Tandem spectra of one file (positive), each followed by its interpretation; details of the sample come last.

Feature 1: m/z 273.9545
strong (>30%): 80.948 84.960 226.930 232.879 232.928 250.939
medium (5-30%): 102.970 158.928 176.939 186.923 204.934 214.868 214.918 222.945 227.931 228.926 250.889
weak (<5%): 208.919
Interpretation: Likely inorganic or metal-containing ion. This scan alone may not settle the call. RT = 68 s

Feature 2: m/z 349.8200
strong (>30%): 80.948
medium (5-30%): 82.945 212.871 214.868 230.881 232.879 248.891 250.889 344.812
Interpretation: Likely inorganic or metal-containing ion. RT = 70 s

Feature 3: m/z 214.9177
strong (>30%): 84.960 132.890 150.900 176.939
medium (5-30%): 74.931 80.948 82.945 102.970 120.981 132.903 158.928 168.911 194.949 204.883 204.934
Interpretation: Likely inorganic or metal-containing ion. RT = 69 s

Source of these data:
Source given for the study: environmental samples
Mass spectrometer: Q Exactive
Preparation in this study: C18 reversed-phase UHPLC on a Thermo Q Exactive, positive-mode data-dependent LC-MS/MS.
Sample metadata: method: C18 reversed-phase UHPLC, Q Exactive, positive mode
Study: EMP 500 Metabolomics
Keywords: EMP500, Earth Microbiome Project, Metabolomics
